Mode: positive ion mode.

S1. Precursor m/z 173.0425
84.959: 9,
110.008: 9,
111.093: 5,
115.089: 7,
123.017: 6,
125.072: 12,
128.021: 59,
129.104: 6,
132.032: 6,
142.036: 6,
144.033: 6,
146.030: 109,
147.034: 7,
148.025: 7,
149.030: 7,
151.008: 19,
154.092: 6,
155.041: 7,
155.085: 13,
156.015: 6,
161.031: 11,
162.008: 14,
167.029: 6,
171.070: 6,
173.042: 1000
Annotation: Neutral losses: CH3NO to 128.021. Eluted at 17 s.

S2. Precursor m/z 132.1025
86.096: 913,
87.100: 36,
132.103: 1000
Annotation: [M+H]+ of C6H13NO2; a weak lead is Leucine, CC(C)CC(N)C(=O)O or something close to it. Class: Carboxylic acids and derivatives. Eluted at 21 s.
Chance of each structure for C6H13NO2 [M+H]+: Leucine, CC(C)CC(N)C(=O)O 61%; Isoleucine, CCC(C)C(N)C(=O)O 7%; not listed 32%

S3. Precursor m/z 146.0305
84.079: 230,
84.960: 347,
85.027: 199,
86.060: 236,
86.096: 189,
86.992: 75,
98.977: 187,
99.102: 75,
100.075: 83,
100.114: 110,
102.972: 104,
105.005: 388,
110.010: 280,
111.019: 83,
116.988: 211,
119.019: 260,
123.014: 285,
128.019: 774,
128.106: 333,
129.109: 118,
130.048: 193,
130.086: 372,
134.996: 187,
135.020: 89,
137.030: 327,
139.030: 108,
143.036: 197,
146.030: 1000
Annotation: Neutral losses: H2O to 128.019, HCN to 119.019, 2 H2O to 110.010. Eluted at 21 s.

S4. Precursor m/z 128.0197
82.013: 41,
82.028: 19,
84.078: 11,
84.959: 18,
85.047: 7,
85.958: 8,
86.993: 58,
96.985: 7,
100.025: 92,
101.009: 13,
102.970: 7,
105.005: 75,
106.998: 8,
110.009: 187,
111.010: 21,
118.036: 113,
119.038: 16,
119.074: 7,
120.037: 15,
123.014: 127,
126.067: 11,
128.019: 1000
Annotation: Neutral losses: H2O to 110.009, CO to 100.025, CH2O2 to 82.013. Eluted at 21 s.

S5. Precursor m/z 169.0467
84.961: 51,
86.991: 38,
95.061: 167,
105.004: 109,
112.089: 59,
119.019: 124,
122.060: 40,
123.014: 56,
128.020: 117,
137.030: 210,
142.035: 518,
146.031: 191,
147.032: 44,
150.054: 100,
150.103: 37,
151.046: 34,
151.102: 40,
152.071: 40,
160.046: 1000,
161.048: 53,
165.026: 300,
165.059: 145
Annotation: Neutral losses: HCN to 142.035. Low-mass fragments fit 95.061 C5H7N2+. Eluted at 22 s.

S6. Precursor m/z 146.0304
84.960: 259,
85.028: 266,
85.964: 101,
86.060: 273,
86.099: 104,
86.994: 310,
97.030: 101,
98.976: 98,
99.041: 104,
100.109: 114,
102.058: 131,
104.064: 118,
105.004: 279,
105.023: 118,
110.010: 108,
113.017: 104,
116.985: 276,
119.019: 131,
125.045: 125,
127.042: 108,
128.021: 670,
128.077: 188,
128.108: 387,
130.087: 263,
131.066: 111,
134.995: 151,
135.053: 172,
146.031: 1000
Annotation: Neutral losses: H2O to 128.021, HCN to 119.019, 2 H2O to 110.010. Eluted at 22 s.

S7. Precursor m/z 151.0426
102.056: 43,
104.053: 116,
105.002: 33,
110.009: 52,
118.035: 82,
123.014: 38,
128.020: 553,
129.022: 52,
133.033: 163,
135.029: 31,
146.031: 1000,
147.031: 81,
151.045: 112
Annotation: Ion formula probably C5H11O3S+. This ion alone may not settle the call. Some main peaks are unassigned, so the spectrum may be mixed. Eluted at 22 s.

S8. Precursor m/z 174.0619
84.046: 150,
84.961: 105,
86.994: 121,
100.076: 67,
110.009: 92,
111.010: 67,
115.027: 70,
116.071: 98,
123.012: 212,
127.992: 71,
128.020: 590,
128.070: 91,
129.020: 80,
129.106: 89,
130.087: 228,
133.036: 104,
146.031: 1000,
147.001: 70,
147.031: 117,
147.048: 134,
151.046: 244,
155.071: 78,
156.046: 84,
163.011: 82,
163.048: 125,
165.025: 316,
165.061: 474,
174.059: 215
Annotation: Neutral losses: C2H4 to 146.031, C2H6O to 128.020. Eluted at 22 s.

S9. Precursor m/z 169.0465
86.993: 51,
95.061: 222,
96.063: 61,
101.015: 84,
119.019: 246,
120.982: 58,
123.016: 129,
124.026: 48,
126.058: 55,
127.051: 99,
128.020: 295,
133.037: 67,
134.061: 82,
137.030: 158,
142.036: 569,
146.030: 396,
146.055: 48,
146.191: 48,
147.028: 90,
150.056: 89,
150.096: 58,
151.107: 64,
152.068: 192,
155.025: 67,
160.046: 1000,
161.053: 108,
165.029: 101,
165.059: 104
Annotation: Neutral losses: HCN to 142.036. Eluted at 22 s.

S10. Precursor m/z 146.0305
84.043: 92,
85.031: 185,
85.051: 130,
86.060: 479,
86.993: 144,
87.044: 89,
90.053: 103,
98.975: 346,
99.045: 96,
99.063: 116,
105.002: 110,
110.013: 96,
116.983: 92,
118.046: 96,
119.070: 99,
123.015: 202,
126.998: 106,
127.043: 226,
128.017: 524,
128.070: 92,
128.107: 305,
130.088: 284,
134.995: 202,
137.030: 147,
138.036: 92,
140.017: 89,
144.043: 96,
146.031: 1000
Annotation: Unknown. Eluted at 23 s.

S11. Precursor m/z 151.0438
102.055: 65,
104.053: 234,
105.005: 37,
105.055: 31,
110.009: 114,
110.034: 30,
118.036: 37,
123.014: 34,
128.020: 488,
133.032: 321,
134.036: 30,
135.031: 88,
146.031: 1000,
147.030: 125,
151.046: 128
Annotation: Neutral losses: H2O to 133.032. Eluted at 23 s.

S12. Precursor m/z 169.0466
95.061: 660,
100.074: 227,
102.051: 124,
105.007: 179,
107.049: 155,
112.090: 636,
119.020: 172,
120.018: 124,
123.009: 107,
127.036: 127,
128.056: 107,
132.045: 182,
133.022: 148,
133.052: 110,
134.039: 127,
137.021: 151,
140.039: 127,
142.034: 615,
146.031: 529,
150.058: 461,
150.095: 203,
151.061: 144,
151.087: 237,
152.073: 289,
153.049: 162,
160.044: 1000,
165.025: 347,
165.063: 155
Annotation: Neutral losses: CH4O to 137.021, C2H2O to 127.036. Low-mass fragments fit 95.061 C5H7N2+. Eluted at 24 s.

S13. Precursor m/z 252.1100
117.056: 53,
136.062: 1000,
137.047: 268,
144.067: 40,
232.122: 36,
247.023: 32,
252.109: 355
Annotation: Tentatively Deoxyadenosine, Nc1ncnc2c1ncn2C1CC(O)C(CO)O1 (C10H13N5O3, [M+H]+). Eluted at 24 s.
Chance of each structure for C10H13N5O3 [M+H]+: Deoxyadenosine, Nc1ncnc2c1ncn2C1CC(O)C(CO)O1 51%; cordycepin, Nc1ncnc2c1ncn2C1OC(CO)CC1O 10%; 5'-deoxyadenosine, CC1OC(n2cnc3c(N)ncnc32)C(O)C1O 7%; not listed 32%

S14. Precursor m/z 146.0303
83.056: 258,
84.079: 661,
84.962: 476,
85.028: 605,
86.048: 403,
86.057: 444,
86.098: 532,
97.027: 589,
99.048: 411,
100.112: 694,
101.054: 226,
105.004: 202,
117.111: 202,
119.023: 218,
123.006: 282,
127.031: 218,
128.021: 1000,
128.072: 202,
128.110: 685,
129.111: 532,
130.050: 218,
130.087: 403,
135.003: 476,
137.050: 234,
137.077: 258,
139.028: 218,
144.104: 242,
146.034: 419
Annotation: Neutral losses: H2O to 128.021. Eluted at 24 s.

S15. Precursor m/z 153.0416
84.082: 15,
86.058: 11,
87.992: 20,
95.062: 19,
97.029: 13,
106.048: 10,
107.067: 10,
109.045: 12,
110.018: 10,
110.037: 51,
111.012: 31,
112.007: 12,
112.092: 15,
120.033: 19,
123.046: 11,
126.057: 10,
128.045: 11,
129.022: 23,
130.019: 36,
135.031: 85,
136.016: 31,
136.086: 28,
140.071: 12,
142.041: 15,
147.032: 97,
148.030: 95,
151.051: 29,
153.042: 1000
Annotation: Composition C5H5N4O2+; not identified further. This scan alone may not settle the call. Eluted at 25 s.

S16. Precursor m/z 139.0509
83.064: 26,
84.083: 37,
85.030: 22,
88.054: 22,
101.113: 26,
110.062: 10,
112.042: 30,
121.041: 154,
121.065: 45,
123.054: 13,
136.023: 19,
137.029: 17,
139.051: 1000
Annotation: Likely formula C6H6N2O2 ([M+H]+, ion C6H7N2O2+). Eluted at 25 s.

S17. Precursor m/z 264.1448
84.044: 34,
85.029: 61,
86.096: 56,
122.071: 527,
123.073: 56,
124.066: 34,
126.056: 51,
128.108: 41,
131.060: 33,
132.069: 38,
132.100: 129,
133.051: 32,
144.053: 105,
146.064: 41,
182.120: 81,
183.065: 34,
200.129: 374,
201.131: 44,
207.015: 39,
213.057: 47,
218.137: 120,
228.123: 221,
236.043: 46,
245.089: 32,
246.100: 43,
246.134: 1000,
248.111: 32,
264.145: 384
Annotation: Likely formula C11H21NO6 ([M+H]+, ion C11H22NO6+). Class: Carboxylic acids and derivatives. Eluted at 25 s.
Chance of each structure for C11H21NO6 [M+H]+: CC(C)CC(NCC(=O)C(O)C(O)CO)C(=O)O 13%; not listed 87%

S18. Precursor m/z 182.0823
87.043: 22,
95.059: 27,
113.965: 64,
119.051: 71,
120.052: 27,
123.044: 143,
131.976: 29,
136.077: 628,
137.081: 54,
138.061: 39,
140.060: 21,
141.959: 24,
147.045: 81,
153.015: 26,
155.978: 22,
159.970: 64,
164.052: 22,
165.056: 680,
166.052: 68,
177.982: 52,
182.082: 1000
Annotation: Peaks explained: 166.052 C8H8NO3+, 165.056 C9H9O3+, 147.045 C9H7O2+, 136.077 C8H10NO+, 123.044 C7H7O2+. [M+H]+ of C9H11NO3, probably Tyrosine, NC(Cc1ccc(O)cc1)C(=O)O. Eluted at 25 s.
Chance of each structure for C9H11NO3 [M+H]+: Tyrosine, NC(Cc1ccc(O)cc1)C(=O)O 84%; not listed 16%

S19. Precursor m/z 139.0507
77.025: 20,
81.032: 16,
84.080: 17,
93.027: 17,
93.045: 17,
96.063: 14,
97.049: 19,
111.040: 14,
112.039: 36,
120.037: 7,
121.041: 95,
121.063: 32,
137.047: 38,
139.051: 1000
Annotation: Likely formula C6H6N2O2 ([M+H]+, ion C6H7N2O2+). This scan alone may not settle the call. Eluted at 26 s.
Chance of each structure for C6H6N2O2 [M+H]+: 2-aminonicotinic acid, Nc1ncccc1C(=O)O 18%; 6-aminonicotinic acid, Nc1ccc(C(=O)O)cn1 6%; Urocanic acid, O=C(O)C=Cc1cnc[nH]1 6%; not listed 70%

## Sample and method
Species: Mus musculus
Instrument: maXis
Study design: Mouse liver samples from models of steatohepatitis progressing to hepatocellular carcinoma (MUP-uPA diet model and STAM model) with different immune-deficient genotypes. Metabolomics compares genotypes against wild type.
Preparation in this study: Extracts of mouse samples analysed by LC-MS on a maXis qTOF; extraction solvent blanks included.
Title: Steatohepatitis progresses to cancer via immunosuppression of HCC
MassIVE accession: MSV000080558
